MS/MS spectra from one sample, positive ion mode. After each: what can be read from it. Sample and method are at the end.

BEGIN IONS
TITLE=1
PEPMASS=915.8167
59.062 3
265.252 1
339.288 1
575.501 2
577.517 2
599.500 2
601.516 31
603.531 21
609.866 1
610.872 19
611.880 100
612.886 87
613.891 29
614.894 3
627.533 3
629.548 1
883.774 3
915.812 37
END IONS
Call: Tentative composition C58H108NO6+. What was isolated is the M+1 isotope of that ion. Elutes at 10.5 min.

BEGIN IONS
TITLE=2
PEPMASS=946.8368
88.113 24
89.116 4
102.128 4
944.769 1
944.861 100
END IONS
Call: Tentative composition C57H113NNaO7+. Another ion of the same compound would help confirm this. Elutes at 10.5 min.

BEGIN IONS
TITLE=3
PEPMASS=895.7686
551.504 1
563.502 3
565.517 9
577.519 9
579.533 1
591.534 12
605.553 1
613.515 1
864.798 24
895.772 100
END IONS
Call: Tentative composition C56H104NaO6+. Another ion of the same compound would help confirm this. Confidence 0.66. Elutes at 10.8 min.
Peak formulas, by exact mass: m/z 895.772 precursor; m/z 605.553 C39H73O4+

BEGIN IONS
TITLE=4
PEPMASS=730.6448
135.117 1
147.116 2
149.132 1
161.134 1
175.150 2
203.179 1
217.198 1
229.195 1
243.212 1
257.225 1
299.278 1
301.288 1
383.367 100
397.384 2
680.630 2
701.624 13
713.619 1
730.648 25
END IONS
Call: No confident formula. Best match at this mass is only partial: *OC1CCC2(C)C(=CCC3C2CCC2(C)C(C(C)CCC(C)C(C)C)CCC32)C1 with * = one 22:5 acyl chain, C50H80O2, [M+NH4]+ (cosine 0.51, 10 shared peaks). Elutes at 10.9 min.

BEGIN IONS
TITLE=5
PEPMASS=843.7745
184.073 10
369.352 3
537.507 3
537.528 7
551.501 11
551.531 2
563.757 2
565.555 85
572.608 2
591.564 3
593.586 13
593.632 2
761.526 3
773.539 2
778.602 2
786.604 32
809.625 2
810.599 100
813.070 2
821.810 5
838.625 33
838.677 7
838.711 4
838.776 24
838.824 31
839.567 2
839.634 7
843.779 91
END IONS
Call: Tentative composition C53H104NaO5+. Another ion of the same compound would help confirm this. Much of the strong signal is not assigned to this ion. Elutes at 11.3 min.

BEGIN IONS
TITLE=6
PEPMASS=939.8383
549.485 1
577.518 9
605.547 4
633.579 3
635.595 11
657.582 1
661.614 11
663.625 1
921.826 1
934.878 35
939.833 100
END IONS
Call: The ion is C59H112NaO6+. Another ion of the same compound would help confirm this. Confidence 0.97. Elutes at 11.4 min.

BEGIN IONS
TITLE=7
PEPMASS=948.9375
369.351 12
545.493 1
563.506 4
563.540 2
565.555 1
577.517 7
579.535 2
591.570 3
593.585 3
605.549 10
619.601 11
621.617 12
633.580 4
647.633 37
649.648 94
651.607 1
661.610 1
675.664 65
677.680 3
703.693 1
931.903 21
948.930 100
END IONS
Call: Tentative composition C61H122NO5+. Elutes at 12.2 min.
Peak formulas, by exact mass: m/z 948.930 precursor; m/z 931.903 C61H119O5+ loss of NH3; m/z 675.664 C45H87O3+; m/z 649.648 C43H85O3+; m/z 647.633 C43H83O3+; m/z 621.617 C41H81O3+; m/z 619.601 C41H79O3+; m/z 369.351 C27H45+

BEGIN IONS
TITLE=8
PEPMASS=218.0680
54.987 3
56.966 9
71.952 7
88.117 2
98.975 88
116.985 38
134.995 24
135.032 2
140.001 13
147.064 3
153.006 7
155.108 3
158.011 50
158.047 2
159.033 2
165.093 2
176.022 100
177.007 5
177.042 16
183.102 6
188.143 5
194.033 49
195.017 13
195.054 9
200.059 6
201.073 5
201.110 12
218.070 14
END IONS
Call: Reads as calcium adduct ion (CaC5H14N4O3+). Confidence 0.59. Elutes at 14.1 min.

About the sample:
Sample origin: Mus musculus
Treatment: maternal Western high-fat diet, no BPA
Material: plasma
Time: 10 months
Title: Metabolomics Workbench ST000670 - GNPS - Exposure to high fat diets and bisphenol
